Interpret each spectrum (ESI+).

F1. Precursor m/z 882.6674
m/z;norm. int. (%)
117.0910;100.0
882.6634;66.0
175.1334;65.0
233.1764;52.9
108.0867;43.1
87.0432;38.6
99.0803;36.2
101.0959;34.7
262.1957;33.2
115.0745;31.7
Small ions: 117.0910 C6H13O2+, 87.0432 C4H7O2+. No confident formula. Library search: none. RT 565 s.

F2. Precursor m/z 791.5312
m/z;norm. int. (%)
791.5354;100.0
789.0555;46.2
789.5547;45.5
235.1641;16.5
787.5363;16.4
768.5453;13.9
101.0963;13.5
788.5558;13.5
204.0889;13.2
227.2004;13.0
Small ions: 101.0963 C6H13O+. No confident formula. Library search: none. RT 565 s.

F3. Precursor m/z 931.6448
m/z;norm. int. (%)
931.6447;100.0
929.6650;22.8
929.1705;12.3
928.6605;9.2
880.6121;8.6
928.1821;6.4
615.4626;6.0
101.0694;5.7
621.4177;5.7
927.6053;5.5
No confident formula. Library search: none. RT 565 s.

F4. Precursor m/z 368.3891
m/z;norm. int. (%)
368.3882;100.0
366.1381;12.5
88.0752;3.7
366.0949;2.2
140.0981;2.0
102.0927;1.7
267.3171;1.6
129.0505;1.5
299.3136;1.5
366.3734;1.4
Small ions: 88.0752 C4H10NO+. No confident formula. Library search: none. RT 568 s.

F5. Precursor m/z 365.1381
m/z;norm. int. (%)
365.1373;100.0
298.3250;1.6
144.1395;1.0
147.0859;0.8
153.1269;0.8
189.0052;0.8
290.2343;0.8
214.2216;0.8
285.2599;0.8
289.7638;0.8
Ion formula probably C20H22NaO5+. A better scan would help confirm this. RT 568 s.

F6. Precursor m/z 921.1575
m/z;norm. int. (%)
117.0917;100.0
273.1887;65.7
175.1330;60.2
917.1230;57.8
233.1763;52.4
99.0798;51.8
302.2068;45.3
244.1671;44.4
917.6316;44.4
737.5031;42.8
Small ions: 117.0917 C6H13O2+. No confident formula. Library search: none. RT 569 s.

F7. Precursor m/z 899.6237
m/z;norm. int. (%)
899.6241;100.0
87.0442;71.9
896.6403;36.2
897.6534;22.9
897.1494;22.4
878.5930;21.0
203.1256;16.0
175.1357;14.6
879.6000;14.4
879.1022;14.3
Small ions: 87.0442 C4H7O2+. No confident formula. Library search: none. RT 569 s.

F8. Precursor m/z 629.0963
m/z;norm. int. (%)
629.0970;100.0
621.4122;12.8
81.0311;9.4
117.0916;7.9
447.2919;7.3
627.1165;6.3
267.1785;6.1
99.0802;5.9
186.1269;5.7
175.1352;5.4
Small ions: 117.0916 C6H13O2+. No confident formula. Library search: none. RT 570 s.

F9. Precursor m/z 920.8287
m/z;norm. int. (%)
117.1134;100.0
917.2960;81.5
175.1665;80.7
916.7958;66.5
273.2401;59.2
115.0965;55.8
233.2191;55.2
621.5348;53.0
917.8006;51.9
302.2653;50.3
Small ions: 117.1134 C4H13N4+. No confident formula. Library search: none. RT 570 s.

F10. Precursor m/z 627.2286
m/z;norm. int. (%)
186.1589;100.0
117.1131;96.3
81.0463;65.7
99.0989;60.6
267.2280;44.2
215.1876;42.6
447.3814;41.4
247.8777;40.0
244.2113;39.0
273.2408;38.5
Small ions: 117.1131 C4H13N4+. No confident formula. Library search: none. RT 571 s.

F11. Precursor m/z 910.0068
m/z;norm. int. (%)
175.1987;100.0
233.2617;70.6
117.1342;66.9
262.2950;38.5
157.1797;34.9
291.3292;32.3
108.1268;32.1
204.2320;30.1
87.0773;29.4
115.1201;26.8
No confident formula. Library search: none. RT 573 s.

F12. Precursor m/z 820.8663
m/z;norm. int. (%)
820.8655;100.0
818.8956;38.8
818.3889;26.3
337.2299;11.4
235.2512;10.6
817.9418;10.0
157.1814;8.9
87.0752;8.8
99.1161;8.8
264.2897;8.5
Small ions: 99.1161 C7H15+. No confident formula. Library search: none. RT 576 s.

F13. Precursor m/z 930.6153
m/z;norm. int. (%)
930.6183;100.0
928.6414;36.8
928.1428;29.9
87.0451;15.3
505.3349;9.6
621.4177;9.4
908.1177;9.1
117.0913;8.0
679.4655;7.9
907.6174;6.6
Small ions: 117.0913 C6H13O2+. No confident formula. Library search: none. RT 579 s.

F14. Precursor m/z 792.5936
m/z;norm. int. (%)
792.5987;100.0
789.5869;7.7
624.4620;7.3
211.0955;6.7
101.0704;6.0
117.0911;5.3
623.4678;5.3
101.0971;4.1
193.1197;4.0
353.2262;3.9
Ion formula C44H83NNaO9+; adduct and structure open. This ion alone may not settle the call. RT 579 s.

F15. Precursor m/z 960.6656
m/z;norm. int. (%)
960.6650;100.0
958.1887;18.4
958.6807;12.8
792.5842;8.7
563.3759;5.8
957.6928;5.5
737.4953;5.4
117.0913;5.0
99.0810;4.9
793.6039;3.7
Small ions: 117.0913 C6H13O2+, 99.0810 C6H11O+. No confident formula. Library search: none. RT 580 s.

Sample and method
Organism: Homo sapiens
Acquired on: maXis
Sample metadata: material: feces
Project: Danone fermentation study
Tags: fecal, fermentation, fermented foods
Repository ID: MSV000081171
